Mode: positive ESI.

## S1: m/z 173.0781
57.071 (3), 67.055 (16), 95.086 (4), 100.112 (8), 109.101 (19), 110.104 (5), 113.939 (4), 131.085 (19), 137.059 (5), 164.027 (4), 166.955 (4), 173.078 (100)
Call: Best ion formula, uncertain: C6H14NaO4+. The call may need more than this one scan. RT 609 s.

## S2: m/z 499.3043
63.904 (4), 98.928 (4), 123.875 (5), 158.058 (4), 167.107 (5, C10H15O2+), 187.111 (100, C13H15O+), 196.924 (5), 236.149 (11), 269.190 (8, C19H25O+), 276.252 (5), 315.192 (42), 331.825 (5), 455.747 (6)
Call: Best ion formula, uncertain: C31H39N4O2+. This ion alone may not settle the call. RT 609 s.

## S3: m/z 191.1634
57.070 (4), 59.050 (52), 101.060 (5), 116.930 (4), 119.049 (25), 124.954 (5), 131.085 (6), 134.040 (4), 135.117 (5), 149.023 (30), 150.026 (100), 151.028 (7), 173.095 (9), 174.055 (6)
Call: Best ion formula, uncertain: C10H23O3+. Some main peaks are unassigned, so the spectrum may be mixed. RT 610 s.

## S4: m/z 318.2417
95.086 (4, C7H11+), 109.101 (12, C8H13+), 131.085 (11, C10H11+ (loss of C10H21NO2)), 133.101 (49, C10H13+ (loss of C10H19NO2)), 134.104 (4), 147.116 (11, C11H15+ (loss of C9H17NO2)), 159.116 (11, C12H15+ (loss of C8H17NO2)), 173.132 (100, C13H17+ (loss of C7H15NO2)), 174.135 (10), 185.132 (7, C14H17+ (loss of C6H15NO2)), 213.163 (6, C16H21+ (loss of C4H11NO2)), 255.210 (31, C19H27+ (loss of CH5NO2)), 256.213 (4), 299.198 (4)
Call: Tentatively dehydroabietic acid, CC(C)c1ccc2c(c1)CCC1C(C)(C(=O)O)CCCC21C or a related isomer (C20H28O2, [M+NH4]+). RT 612 s.
Possible structures for C20H28O2 [M+NH4]+ (probability): dehydroabietic acid, CC(C)c1ccc2c(c1)CCC1C(C)(C(=O)O)CCCC21C, p=0.33 | CC(C)c1ccc2c(c1)CCC1C(C)(OC=O)CCCC21C, p=0.11 | CC(C)c1ccc2c(c1)CCC1C2(C)CCC(O)C1(C)C=O, p=0.03 | not listed, p=0.53

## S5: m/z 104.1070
58.066 (23, C3H8N+ (loss of C2H6O)), 60.081 (8, C3H10N+ (loss of C2H4O)), 79.079 (3), 95.049 (14), 104.107 (100, C5H14NO+ precursor)
Call: Tentatively Choline, C[N+](C)(C)CCO or a related isomer (C5H14NO, [M]+). RT 612 s.
Possible structures for C5H14NO [M]+ (probability): Choline, C[N+](C)(C)CCO, p=0.49 | not listed, p=0.51

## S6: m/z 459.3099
69.070 (50, C5H9+), 81.070 (29, C6H9+), 83.086 (14, C6H11+), 95.086 (10, C7H11+), 107.086 (12, C8H11+), 123.117 (8, C9H15+), 135.116 (9, C10H15+), 147.081 (8, C10H11O+), 163.147 (7, C12H19+), 173.096 (9, C12H13O+), 187.111 (100, C13H15O+), 191.108 (7), 243.137 (8, C16H19O2+), 276.341 (8)
Call: Best ion formula, uncertain: C28H43O5+. This scan alone may not settle the call. RT 614 s.

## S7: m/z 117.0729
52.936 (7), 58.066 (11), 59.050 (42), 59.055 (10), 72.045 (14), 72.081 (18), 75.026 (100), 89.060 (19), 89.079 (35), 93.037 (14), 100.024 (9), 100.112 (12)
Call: Neutral losses: CO to 89.079, C3H6 to 75.026. RT 614 s.

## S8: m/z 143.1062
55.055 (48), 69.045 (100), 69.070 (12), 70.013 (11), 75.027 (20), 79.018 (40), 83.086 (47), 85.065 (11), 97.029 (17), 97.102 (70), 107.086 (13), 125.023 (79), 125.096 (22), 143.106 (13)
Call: Likely formula C8H14O2 ([M+H]+, ion C8H15O2+). RT 614 s.

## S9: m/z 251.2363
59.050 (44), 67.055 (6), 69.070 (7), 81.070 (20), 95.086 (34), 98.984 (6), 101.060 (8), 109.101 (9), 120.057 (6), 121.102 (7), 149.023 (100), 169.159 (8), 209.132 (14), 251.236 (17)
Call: Best ion formula, uncertain: C17H31O+. RT 617 s.

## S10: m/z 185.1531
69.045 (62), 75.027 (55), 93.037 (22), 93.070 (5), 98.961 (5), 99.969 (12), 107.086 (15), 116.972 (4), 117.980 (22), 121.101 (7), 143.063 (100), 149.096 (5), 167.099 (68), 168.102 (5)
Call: Likely formula C11H20O2 ([M+H]+, ion C11H21O2+). Some main peaks are unassigned, so the spectrum may be mixed. RT 618 s.

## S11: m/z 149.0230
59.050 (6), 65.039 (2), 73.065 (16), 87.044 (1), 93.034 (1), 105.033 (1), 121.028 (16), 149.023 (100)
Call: Composition C8H5O3+; not identified further. RT 619 s.

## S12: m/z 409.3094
69.070 (100, C5H9+), 81.070 (24, C6H9+), 83.086 (27, C6H11+), 95.086 (25, C7H11+), 131.085 (21, C10H11+), 133.101 (20, C10H13+), 145.101 (29, C11H13+), 183.117 (19, C14H15+), 185.133 (17, C14H17+), 209.132 (19, C16H17+), 247.148 (18), 265.159 (20, C19H21O+ (loss of C9H20O)), 391.297 (24), 409.308 (26, C28H41O2+ precursor)
Call: Composition C28H41O2+; not identified further. This scan alone may not settle the call. RT 619 s.

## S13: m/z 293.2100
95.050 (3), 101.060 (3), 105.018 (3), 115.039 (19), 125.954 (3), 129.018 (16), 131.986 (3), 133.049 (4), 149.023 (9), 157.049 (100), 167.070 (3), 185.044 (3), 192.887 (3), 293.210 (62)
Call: Composition C18H29O3+; not identified further. This scan alone may not settle the call. Some main peaks are unassigned, so the spectrum may be mixed. RT 619 s.

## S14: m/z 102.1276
58.066 (2, C3H8N+ (loss of C3H8)), 60.045 (2), 61.926 (1), 74.060 (7), 74.097 (11, C4H12N+ (loss of C2H4)), 102.128 (100, C6H16N+ precursor)
Call: Likely Triethylamine, CCN(CC)CC (C6H15N, [M+H]+). RT 620 s.
Possible structures for C6H15N [M+H]+ (probability): Triethylamine, CCN(CC)CC, p=0.80 | not listed, p=0.20

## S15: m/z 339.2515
67.055 (8, C5H7+), 69.071 (6, C5H9+), 71.086 (5, C5H11+), 81.070 (11, C6H9+), 83.086 (5, C6H11+), 95.086 (6, C7H11+), 97.101 (5, C7H13+), 105.070 (3), 107.086 (4), 121.101 (3), 136.965 (3), 293.210 (100, C18H29O3+ (loss of C2H6O)), 294.215 (12), 321.245 (4)
Call: A weak lead: FA 18:3;O2 ethyl ester, C20H34O4, [M+H]+. RT 620 s.

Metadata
Organisms in the study include: Bacteria, Fungi
Mass spectrometer: Q Exactive Plus
Material: building material coupon swab
Setting: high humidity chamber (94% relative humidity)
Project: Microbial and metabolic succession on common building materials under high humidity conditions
Keywords: metabolomics, built environment
MassIVE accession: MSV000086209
